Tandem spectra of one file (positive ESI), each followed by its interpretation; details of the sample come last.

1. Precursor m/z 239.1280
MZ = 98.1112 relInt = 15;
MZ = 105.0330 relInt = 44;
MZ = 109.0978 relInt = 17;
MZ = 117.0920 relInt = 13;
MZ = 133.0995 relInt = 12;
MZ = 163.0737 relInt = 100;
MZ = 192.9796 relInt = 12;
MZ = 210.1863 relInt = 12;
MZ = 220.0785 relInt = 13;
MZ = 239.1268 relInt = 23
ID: C13H19O4+; most likely C13H18O4 as [M+H]+. No structure assigned. Class: Benzene and substituted derivatives. (p = 0.84). RT 87 s.
Peak assignments: m/z 105.0330 C7H5O+; m/z 117.0920 C6H13O2+; m/z 133.0995 C10H13+; m/z 163.0737 C10H11O2+ loss of C3H8O2; m/z 239.1268 C13H19O4+ precursor
Ranked candidates for C13H18O4 [M+H]+: 3-(3-hydroxypropoxy)propyl benzoate, O=C(OCCCOCCCO)c1ccccc1: 0.17; 1-(2-hydroxypropoxy)propan-2-yl benzoate, CC(O)COCC(C)OC(=O)c1ccccc1: 0.09; 1-(1-hydroxypropan-2-yloxy)propan-2-yl benzoate, CC(CO)OCC(C)OC(=O)c1ccccc1: 0.07; 2-(2-hydroxypropoxy)propyl benzoate, CC(O)COC(C)COC(=O)c1ccccc1: 0.06; something else: 0.61

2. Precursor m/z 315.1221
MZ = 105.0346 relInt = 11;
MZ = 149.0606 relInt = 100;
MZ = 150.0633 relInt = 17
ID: [M+H]+ of C18H18O5, probably Diethylene glycol dibenzoate, O=C(OCCOCCOC(=O)c1ccccc1)c1ccccc1. (p = 0.75). RT 115 s.
Peak assignments: m/z 105.0346 C7H5O+ benzoyl; m/z 149.0606 C9H9O2+ (*CCOC(=O)c1ccccc1)
Ranked candidates for C18H18O5 [M+H]+: Diethylene glycol dibenzoate, O=C(OCCOCCOC(=O)c1ccccc1)c1ccccc1: 0.75; something else: 0.25

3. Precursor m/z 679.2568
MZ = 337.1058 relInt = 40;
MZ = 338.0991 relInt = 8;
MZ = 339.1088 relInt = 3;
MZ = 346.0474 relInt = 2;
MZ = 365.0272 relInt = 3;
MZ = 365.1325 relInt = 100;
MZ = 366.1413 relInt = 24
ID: Tentative formulas, best first: C33H43O15+ (score 0.43, explains 87%). RT 119 s.

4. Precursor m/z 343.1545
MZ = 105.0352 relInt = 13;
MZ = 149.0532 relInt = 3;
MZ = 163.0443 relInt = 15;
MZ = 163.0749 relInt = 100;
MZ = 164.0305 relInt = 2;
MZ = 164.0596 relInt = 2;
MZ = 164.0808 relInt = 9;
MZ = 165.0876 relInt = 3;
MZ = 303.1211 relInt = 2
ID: [M+H]+ of C20H22O5; best candidate, uncertain: Di(propylene glycol) dibenzoate, CC(COCC(C)OC(=O)c1ccccc1)OC(=O)c1ccccc1. Class: Benzene and substituted derivatives. This scan alone may not settle the call. (p = 0.57). RT 122 s.
Peak assignments: m/z 105.0352 C7H5O+; m/z 163.0749 C10H11O2+
Ranked candidates for C20H22O5 [M+H]+: Di(propylene glycol) dibenzoate, CC(COCC(C)OC(=O)c1ccccc1)OC(=O)c1ccccc1: 0.57; 2-(2-benzoyloxypropoxy)propyl benzoate, CC(COC(=O)c1ccccc1)OCC(C)OC(=O)c1ccccc1: 0.10; 3-(3-benzoyloxypropoxy)propyl benzoate, O=C(OCCCOCCCOC(=O)c1ccccc1)c1ccccc1: 0.09; 2-(1-benzoyloxypropan-2-yloxy)propyl benzoate, CC(COC(=O)c1ccccc1)OC(C)COC(=O)c1ccccc1: 0.08; something else: 0.16

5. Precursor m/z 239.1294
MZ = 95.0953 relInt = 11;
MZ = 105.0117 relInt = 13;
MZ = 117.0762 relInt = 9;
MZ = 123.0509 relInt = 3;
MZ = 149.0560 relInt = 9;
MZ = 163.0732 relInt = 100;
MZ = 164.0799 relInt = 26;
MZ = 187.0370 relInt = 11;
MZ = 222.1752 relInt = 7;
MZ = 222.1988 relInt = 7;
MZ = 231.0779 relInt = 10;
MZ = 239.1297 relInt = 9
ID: Tentative composition C13H19O4+. This scan alone may not settle the call. Some main peaks are unassigned, so the spectrum may be mixed. RT 53 s.

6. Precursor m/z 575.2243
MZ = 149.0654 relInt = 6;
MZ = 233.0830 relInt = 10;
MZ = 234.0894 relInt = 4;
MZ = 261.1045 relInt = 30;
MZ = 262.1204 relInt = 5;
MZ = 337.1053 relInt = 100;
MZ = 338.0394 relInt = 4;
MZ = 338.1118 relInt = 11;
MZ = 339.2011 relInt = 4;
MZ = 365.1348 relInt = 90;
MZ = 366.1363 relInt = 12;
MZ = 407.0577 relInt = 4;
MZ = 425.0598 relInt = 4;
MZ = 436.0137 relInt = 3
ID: C31H36NaO9+; most likely C31H36O9 as [M+Na]+. No structure assigned. (p = 0.77). RT 53 s.
Peak assignments: m/z 233.0830 C13H13O4+

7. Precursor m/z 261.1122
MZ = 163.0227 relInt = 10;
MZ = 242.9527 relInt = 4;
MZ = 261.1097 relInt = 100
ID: Tentative composition C13H18NaO4+. Another ion of the same compound would help confirm this. RT 47 s.

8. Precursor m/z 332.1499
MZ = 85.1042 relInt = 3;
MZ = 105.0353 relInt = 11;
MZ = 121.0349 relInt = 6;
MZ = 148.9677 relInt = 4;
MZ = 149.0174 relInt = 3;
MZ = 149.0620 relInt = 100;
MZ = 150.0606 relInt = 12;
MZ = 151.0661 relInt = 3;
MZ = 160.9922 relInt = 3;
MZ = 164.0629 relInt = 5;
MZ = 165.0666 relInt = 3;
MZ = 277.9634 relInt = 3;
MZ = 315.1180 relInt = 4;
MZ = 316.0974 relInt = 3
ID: The ion is C18H22NO5+. This scan alone may not settle the call. Some main peaks are unassigned, so the spectrum may be mixed. RT 151 s.

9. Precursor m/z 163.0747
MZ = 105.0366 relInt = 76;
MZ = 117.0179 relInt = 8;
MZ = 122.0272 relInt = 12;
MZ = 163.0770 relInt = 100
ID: Tentative composition C10H11O2+. RT 87 s.

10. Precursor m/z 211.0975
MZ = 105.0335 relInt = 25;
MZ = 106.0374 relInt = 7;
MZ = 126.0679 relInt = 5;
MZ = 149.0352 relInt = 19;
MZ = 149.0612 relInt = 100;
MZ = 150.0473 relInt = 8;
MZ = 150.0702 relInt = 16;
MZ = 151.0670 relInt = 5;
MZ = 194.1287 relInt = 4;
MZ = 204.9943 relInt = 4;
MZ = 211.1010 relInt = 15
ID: [M+H]+ of C11H14O4, probably 2-(2-Hydroxyethoxy)ethyl benzoate, O=C(OCCOCCO)c1ccccc1. Class: Benzene and substituted derivatives. This scan alone may not settle the call. (p = 0.73). RT 125 s.
Peak assignments: m/z 105.0335 C7H5O+ benzoyl; m/z 149.0612 C9H9O2+ (*CCOC(=O)c1ccccc1)
Ranked candidates for C11H14O4 [M+H]+: 2-(2-Hydroxyethoxy)ethyl benzoate, O=C(OCCOCCO)c1ccccc1: 0.73; something else: 0.27

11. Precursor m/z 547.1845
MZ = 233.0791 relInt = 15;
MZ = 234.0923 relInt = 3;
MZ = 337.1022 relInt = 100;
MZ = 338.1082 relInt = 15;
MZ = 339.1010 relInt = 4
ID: Tentative formulas, best first: C25H31N4O8S+ (score 0.09, explains 88%). RT 88 s.

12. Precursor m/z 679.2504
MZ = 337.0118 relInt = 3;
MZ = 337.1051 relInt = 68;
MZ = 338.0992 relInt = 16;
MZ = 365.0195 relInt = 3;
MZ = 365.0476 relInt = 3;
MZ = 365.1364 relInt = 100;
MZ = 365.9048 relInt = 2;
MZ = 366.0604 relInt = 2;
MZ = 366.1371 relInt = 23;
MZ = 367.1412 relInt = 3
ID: Tentative formulas, best first: C40H39O10+ (score 0.29, explains 85%). RT 90 s.

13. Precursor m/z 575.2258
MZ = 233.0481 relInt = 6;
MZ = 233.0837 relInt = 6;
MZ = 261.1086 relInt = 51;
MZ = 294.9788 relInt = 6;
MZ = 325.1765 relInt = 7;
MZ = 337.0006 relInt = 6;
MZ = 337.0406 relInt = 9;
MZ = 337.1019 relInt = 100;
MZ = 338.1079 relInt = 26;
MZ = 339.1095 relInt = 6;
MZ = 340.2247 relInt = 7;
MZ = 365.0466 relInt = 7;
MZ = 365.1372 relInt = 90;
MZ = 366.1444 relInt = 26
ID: Tentative composition C31H36NaO9+. This scan alone may not settle the call. (p = 0.74). RT 88 s.
Peak assignments: m/z 261.1086 C13H18NaO4+; m/z 337.1019 C18H18NaO5+

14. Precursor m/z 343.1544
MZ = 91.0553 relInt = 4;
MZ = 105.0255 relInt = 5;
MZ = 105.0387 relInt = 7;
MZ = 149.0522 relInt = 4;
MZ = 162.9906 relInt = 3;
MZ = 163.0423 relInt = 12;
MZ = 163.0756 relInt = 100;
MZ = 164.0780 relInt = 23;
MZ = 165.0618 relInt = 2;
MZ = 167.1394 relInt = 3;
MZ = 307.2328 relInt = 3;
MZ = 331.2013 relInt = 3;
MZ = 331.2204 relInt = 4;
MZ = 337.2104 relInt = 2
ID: [M+H]+ of C20H22O5; best candidate, uncertain: Di(propylene glycol) dibenzoate, CC(COCC(C)OC(=O)c1ccccc1)OC(=O)c1ccccc1. Class: Benzene and substituted derivatives. This scan alone may not settle the call. (p = 0.55). RT 87 s.
Peak assignments: m/z 163.0756 C10H11O2+
Ranked candidates for C20H22O5 [M+H]+: Di(propylene glycol) dibenzoate, CC(COCC(C)OC(=O)c1ccccc1)OC(=O)c1ccccc1: 0.55; 2-(2-benzoyloxypropoxy)propyl benzoate, CC(COC(=O)c1ccccc1)OCC(C)OC(=O)c1ccccc1: 0.10; 3-(3-benzoyloxypropoxy)propyl benzoate, O=C(OCCCOCCCOC(=O)c1ccccc1)c1ccccc1: 0.09; 2-(1-benzoyloxypropan-2-yloxy)propyl benzoate, CC(COC(=O)c1ccccc1)OC(C)COC(=O)c1ccccc1: 0.08; something else: 0.18

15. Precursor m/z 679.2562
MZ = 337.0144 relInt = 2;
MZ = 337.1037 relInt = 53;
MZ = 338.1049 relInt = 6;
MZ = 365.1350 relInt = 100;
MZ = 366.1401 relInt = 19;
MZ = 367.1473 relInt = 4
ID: Tentative formulas, best first: C33H43O15+ (score 0.38, explains 97%); C31H44NaO15+ (score 0.10, explains 97%). RT 53 s.

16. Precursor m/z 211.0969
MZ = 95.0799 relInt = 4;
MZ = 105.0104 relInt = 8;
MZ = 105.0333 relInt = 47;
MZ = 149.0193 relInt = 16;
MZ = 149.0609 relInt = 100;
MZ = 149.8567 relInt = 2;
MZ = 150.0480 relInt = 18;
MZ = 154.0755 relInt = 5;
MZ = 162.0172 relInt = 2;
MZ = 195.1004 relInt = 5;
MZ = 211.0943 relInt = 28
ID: [M+H]+ of C11H14O4, probably 2-(2-Hydroxyethoxy)ethyl benzoate, O=C(OCCOCCO)c1ccccc1. Class: Benzene and substituted derivatives. This scan alone may not settle the call. (p = 0.77). RT 52 s.
Peak assignments: m/z 105.0333 C7H5O+ benzoyl; m/z 149.0609 C9H9O2+ (*CCOC(=O)c1ccccc1); m/z 211.0943 C11H15O4+ precursor
Ranked candidates for C11H14O4 [M+H]+: 2-(2-Hydroxyethoxy)ethyl benzoate, O=C(OCCOCCO)c1ccccc1: 0.77; something else: 0.23

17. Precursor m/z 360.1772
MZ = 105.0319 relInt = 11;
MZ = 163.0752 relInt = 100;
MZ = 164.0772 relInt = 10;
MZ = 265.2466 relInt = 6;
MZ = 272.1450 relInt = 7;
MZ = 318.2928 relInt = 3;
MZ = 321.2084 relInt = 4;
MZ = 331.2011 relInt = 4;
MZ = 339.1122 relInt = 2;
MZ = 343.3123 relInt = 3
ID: [M+NH4]+ of C20H22O5; best candidate, uncertain: Di(propylene glycol) dibenzoate, CC(COCC(C)OC(=O)c1ccccc1)OC(=O)c1ccccc1. Class: Benzene and substituted derivatives. (p = 0.61). RT 59 s.
Peak assignments: m/z 105.0319 C7H5O+; m/z 163.0752 C10H11O2+
Ranked candidates for C20H22O5 [M+NH4]+: Di(propylene glycol) dibenzoate, CC(COCC(C)OC(=O)c1ccccc1)OC(=O)c1ccccc1: 0.61; 2-(2-benzoyloxypropoxy)propyl benzoate, CC(COC(=O)c1ccccc1)OCC(C)OC(=O)c1ccccc1: 0.14; 2-(1-benzoyloxypropan-2-yloxy)propyl benzoate, CC(COC(=O)c1ccccc1)OC(C)COC(=O)c1ccccc1: 0.06; 3-(3-benzoyloxypropoxy)propyl benzoate, O=C(OCCCOCCCOC(=O)c1ccccc1)c1ccccc1: 0.04; something else: 0.15

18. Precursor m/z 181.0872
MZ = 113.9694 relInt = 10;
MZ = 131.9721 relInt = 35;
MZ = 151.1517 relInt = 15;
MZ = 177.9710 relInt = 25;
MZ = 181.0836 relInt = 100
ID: Tentative composition C10H13O3+. Another ion of the same compound would help confirm this. RT 103 s.

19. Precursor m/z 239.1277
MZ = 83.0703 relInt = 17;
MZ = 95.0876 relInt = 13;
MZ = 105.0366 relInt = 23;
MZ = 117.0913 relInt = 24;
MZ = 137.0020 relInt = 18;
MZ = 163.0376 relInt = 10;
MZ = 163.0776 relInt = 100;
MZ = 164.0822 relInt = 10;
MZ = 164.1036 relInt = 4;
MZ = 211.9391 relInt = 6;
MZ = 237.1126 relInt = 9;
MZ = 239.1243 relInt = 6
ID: Tentative composition C13H19O4+. This scan alone may not settle the call. Some main peaks are unassigned, so the spectrum may be mixed. RT 125 s.

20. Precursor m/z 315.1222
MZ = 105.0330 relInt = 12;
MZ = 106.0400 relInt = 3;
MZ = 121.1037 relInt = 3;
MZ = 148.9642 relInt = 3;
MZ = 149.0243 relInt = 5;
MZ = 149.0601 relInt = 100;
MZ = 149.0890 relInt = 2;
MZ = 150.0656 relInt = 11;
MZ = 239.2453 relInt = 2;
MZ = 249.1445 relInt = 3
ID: Likely Diethylene glycol dibenzoate, O=C(OCCOCCOC(=O)c1ccccc1)c1ccccc1 or a close isomer (C18H18O5, [M+H]+). (p = 0.88). RT 80 s.
Peak assignments: m/z 105.0330 C7H5O+; m/z 149.0243 C8H5O3+; m/z 149.0601 C9H9O2+
Ranked candidates for C18H18O5 [M+H]+: Diethylene glycol dibenzoate, O=C(OCCOCCOC(=O)c1ccccc1)c1ccccc1: 0.42; something else: 0.58

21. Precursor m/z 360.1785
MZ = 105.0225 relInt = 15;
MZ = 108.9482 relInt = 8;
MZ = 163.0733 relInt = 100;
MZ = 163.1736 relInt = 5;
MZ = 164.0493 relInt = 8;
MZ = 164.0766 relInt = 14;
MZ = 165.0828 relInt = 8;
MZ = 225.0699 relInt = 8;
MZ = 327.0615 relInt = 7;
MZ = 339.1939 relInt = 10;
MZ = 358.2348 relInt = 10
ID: Likely Di(propylene glycol) dibenzoate, CC(COCC(C)OC(=O)c1ccccc1)OC(=O)c1ccccc1 or a close isomer (C20H22O5, [M+NH4]+). Class: Benzene and substituted derivatives. (p = 0.72). RT 94 s.
Peak assignments: m/z 163.0733 C10H11O2+
Ranked candidates for C20H22O5 [M+NH4]+: Di(propylene glycol) dibenzoate, CC(COCC(C)OC(=O)c1ccccc1)OC(=O)c1ccccc1: 0.42; 2-(2-benzoyloxypropoxy)propyl benzoate, CC(COC(=O)c1ccccc1)OCC(C)OC(=O)c1ccccc1: 0.19; 2-(1-benzoyloxypropan-2-yloxy)propyl benzoate, CC(COC(=O)c1ccccc1)OC(C)COC(=O)c1ccccc1: 0.09; 3-(3-benzoyloxypropoxy)propyl benzoate, O=C(OCCCOCCCOC(=O)c1ccccc1)c1ccccc1: 0.06; something else: 0.24

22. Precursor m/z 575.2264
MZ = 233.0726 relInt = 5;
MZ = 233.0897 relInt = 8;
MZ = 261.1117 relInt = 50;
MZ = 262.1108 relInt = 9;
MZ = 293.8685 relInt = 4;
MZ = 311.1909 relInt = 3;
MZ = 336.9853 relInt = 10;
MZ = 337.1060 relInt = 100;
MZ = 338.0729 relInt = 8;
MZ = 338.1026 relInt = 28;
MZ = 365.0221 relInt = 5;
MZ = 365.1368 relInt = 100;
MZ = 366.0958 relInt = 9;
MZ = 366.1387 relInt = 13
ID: C31H36NaO9+; most likely C31H36O9 as [M+Na]+. No structure assigned. (p = 0.77). RT 122 s.

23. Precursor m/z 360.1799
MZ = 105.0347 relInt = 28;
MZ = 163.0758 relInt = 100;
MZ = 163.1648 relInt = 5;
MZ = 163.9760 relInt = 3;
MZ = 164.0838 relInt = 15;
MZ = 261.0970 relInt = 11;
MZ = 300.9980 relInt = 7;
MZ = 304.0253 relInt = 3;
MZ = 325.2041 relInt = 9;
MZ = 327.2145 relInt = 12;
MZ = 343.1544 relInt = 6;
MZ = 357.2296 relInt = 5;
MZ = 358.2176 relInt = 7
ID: [M+NH4]+ of C20H22O5; best candidate, uncertain: Di(propylene glycol) dibenzoate, CC(COCC(C)OC(=O)c1ccccc1)OC(=O)c1ccccc1. Class: Benzene and substituted derivatives. (p = 0.60). RT 127 s.
Peak assignments: m/z 105.0347 C7H5O+; m/z 163.0758 C10H11O2+; m/z 343.1544 C20H23O5+ loss of NH3
Ranked candidates for C20H22O5 [M+NH4]+: Di(propylene glycol) dibenzoate, CC(COCC(C)OC(=O)c1ccccc1)OC(=O)c1ccccc1: 0.60; 2-(2-benzoyloxypropoxy)propyl benzoate, CC(COC(=O)c1ccccc1)OCC(C)OC(=O)c1ccccc1: 0.14; 2-(1-benzoyloxypropan-2-yloxy)propyl benzoate, CC(COC(=O)c1ccccc1)OC(C)COC(=O)c1ccccc1: 0.06; 3-(3-benzoyloxypropoxy)propyl benzoate, O=C(OCCCOCCCOC(=O)c1ccccc1)c1ccccc1: 0.04; something else: 0.16

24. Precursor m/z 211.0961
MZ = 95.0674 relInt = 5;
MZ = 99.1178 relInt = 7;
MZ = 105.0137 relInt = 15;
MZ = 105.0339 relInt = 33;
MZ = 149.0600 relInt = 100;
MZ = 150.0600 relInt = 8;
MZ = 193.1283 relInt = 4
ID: [M+H]+ of C11H14O4, probably 2-(2-Hydroxyethoxy)ethyl benzoate, O=C(OCCOCCO)c1ccccc1. Class: Benzene and substituted derivatives. (p = 0.74). RT 89 s.
Peak assignments: m/z 105.0339 C7H5O+ benzoyl; m/z 149.0600 C9H9O2+ (*CCOC(=O)c1ccccc1)
Ranked candidates for C11H14O4 [M+H]+: 2-(2-Hydroxyethoxy)ethyl benzoate, O=C(OCCOCCO)c1ccccc1: 0.74; something else: 0.26

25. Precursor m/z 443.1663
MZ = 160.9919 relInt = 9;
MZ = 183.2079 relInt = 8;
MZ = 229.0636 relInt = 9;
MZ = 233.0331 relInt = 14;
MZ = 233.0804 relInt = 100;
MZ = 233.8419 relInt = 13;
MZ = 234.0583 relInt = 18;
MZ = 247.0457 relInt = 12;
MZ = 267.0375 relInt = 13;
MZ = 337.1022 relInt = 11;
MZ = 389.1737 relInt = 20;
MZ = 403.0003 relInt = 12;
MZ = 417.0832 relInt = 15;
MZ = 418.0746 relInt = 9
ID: C22H28NaO8+; most likely C11H14O4 as [2M+Na]+. No structure assigned. Another ion of the same compound would help confirm this. (p = 0.74). RT 74 s.
Peak assignments: m/z 247.0457 C9H11O8+; m/z 337.1022 C18H18NaO5+

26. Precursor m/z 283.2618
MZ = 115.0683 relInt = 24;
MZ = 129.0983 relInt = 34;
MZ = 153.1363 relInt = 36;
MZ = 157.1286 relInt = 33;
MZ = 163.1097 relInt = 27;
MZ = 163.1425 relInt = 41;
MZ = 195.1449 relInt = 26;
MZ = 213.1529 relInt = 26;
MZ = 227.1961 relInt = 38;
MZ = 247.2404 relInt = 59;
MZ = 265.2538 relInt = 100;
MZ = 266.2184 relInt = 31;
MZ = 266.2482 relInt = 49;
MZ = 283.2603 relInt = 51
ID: Tentative composition C18H35O2+. Some main peaks are unassigned, so the spectrum may be mixed. RT 92 s.

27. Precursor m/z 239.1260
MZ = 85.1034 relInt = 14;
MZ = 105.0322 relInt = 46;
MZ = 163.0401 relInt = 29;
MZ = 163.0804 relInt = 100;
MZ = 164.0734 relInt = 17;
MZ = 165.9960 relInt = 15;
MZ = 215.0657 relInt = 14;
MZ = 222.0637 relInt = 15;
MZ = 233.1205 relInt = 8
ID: The ion is C13H19O4+. This scan alone may not settle the call. Some main peaks are unassigned, so the spectrum may be mixed. RT 57 s.

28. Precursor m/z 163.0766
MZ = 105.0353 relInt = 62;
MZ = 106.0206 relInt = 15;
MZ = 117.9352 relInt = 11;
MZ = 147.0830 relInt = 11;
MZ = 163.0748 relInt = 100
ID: C10H11O2+; most likely C10H10O2 as [M+H]+. No structure assigned. This scan alone may not settle the call. (p = 0.76). RT 84 s.
Peak assignments: m/z 105.0353 C7H5O+ loss of C3H6O; m/z 163.0748 C10H11O2+ precursor
Ranked candidates for C10H10O2 [M+H]+: Allyl benzoate, C=CCOC(=O)c1ccccc1: 0.25; Benzoylacetone, CC(=O)CC(=O)c1ccccc1: 0.17; cyclopropyl benzoate, O=C(OC1CC1)c1ccccc1: 0.03; something else: 0.55

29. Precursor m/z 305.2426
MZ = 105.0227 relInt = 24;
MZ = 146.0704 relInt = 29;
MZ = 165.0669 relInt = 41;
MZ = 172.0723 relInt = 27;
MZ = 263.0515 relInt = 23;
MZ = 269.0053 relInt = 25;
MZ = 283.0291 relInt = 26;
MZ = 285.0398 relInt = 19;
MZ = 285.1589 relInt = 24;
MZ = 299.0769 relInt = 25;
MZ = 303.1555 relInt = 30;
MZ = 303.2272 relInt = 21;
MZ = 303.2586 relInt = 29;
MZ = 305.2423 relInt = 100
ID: Tentative composition C18H34NaO2+. Another ion of the same compound would help confirm this. Some main peaks are unassigned, so the spectrum may be mixed. RT 141 s.

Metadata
Instrument: maXis
Study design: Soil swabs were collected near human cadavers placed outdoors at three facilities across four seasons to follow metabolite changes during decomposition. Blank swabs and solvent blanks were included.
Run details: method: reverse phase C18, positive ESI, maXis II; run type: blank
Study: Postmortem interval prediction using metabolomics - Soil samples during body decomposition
